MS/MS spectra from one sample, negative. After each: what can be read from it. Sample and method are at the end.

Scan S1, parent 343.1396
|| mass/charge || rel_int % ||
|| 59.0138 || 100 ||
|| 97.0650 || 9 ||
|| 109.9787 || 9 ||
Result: Tentative composition C16H23O8-. Estimated probability 0.72. The spectrum may be mixed. Observed at 2.4 min. Collision energy 30.
Assigned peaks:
  97.0650 C6H9O-
  59.0138 C2H3O2-

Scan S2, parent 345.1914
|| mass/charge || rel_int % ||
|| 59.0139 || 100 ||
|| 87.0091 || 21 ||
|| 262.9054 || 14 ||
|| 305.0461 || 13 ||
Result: Composition C17H29O7-; not identified further. This scan alone may not settle the call. Estimated probability 0.97. The spectrum may be mixed. Observed at 2.4 min. Collision energy 30.
Assigned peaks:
  87.0091 C3H3O3-
  59.0139 C2H3O2-

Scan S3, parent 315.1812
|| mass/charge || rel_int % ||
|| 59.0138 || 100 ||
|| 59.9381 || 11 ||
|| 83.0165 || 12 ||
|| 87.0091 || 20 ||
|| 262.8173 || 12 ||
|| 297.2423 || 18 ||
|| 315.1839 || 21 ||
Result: Composition C16H27O6-; not identified further. This scan alone may not settle the call. Estimated probability 0.97. The spectrum may be mixed. Observed at 2.4 min. Collision energy 30.
Assigned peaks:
  315.1839 C16H27O6- (precursor)
  87.0091 C3H3O3-
  59.0138 C2H3O2-

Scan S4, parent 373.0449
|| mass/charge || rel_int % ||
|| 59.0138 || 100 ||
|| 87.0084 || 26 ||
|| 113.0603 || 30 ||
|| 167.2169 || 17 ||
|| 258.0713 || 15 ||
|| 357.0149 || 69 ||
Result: Unknown. The spectrum may be mixed. Observed at 2.4 min. Collision energy 30.

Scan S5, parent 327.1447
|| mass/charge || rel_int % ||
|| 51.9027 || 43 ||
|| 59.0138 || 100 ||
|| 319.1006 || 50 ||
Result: Tentative composition C16H23O7-. Estimated probability 0.83. The spectrum may be mixed. Observed at 2.4 min. Collision energy 30.
Assigned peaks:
  59.0138 C2H3O2-

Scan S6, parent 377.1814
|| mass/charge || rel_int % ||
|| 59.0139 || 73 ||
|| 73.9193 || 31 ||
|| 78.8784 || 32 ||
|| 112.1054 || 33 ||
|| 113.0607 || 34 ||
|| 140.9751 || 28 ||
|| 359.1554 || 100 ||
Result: Tentative composition C17H29O9-. This scan alone may not settle the call. Much of the strong signal is not assigned to this ion. The spectrum may be mixed. Observed at 2.4 min. Collision energy 30.

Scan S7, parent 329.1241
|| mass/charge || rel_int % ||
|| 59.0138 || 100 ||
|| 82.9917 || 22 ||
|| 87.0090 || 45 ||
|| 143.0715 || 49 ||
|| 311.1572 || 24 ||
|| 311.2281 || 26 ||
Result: Composition C15H21O8-; not identified further. This scan alone may not settle the call. Estimated probability 0.92. The spectrum may be mixed. Observed at 2.4 min. Collision energy 30.
Assigned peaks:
  143.0715 C7H11O3-
  87.0090 C3H3O3-
  59.0138 C2H3O2-

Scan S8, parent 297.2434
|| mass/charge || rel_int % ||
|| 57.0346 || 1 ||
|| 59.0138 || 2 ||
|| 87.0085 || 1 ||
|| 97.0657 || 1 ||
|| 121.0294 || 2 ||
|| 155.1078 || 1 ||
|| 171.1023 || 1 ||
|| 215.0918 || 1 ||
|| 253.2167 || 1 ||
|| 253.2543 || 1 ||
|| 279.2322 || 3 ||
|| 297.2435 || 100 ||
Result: Ion C18H33O3-, likely [M-H]- of C18H34O3; structure open. Estimated probability 0.85. Observed at 2.5 min. Collision energy 30.
Assigned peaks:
  297.2435 C18H33O3- (precursor)
  279.2322 C18H31O2- (H2O lost)
  253.2543 C17H33O- (CO2 lost)
  253.2167 C16H29O2- (C2H4O lost)
  171.1023 C9H15O3-
  155.1078 C9H15O2-
  97.0657 C6H9O-
  87.0085 C3H3O3-
  59.0138 C2H3O2-
  57.0346 C3H5O-

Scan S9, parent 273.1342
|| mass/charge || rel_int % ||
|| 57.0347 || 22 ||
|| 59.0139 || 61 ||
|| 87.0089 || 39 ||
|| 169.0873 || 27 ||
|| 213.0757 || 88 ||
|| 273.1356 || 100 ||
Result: Composition C13H21O6-; not identified further. Estimated probability 1.00. The spectrum may be mixed. Observed at 2.5 min. Collision energy 30.
Assigned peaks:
  273.1356 C13H21O6- (precursor)
  169.0873 C9H13O3-
  87.0089 C3H3O3-
  59.0139 C2H3O2-
  57.0347 C3H5O-

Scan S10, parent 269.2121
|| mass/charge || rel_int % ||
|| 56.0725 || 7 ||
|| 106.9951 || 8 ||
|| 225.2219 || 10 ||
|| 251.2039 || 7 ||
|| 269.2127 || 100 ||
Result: Ion C16H29O3-, likely [M-H]- of C16H30O3; structure open. The spectrum may be mixed. Observed at 2.5 min. Collision energy 30.

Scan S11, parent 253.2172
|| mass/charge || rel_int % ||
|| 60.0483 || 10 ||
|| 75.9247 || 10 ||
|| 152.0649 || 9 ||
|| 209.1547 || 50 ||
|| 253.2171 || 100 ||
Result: Ion C16H29O2-, likely [M-H]- of C16H30O2; structure open. Estimated probability 0.74. The spectrum may be mixed. Observed at 2.5 min. Collision energy 30.
Assigned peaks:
  253.2171 C16H29O2- (precursor)
  209.1547 C13H21O2- (C3H8 lost)

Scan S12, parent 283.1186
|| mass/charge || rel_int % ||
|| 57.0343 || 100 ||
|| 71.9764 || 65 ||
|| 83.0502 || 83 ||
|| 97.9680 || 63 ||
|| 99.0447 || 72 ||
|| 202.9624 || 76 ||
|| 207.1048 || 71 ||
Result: Tentative composition C14H19O6-. This scan alone may not settle the call. The spectrum may be mixed. Observed at 2.5 min. Collision energy 30.

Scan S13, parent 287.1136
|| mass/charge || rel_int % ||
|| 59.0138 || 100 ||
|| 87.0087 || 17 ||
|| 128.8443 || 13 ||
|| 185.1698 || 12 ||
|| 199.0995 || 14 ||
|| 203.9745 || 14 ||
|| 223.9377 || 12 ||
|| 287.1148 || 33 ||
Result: Tentative composition C13H19O7-. Estimated probability 0.56. Observed at 2.5 min. Collision energy 30.
Assigned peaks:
  287.1148 C13H19O7- (precursor)
  87.0087 C3H3O3-
  59.0138 C2H3O2-

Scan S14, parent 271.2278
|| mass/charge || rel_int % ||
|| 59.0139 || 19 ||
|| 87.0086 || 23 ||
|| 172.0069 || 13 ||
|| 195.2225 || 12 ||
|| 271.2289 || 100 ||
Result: Tentative composition C16H31O3-. Estimated probability 0.72. The spectrum may be mixed. Observed at 2.5 min. Collision energy 30.
Assigned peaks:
  271.2289 C16H31O3- (precursor)
  87.0086 C3H3O3-
  59.0139 C2H3O2-

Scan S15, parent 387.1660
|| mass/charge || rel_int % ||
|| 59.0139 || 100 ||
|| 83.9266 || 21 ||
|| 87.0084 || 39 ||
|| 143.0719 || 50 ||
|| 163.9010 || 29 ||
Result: Tentative composition C18H27O9-. Estimated probability 0.85. The spectrum may be mixed. Observed at 2.5 min. Collision energy 30.
Assigned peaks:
  143.0719 C7H11O3-
  87.0084 C3H3O3-
  59.0139 C2H3O2-

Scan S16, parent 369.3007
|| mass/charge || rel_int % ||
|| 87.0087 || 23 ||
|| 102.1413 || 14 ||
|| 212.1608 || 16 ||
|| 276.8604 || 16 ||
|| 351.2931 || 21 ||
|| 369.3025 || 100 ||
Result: Tentative composition C22H41O4-. The spectrum may be mixed. Observed at 2.5 min. Collision energy 30.

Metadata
Source: Caenorhabditis elegans
Instrument: Thermo Orbitrap ID-X Tribrid
Study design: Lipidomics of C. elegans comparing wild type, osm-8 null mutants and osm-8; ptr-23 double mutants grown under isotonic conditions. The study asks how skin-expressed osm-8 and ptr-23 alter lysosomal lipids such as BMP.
Material: whole worms (day 1 adults)
Genotype: wild type
Medium: NGM plates with OP50, 51 mM NaCl
Method: negative mode lipidomics, C18
Time: day 1 adult
Project: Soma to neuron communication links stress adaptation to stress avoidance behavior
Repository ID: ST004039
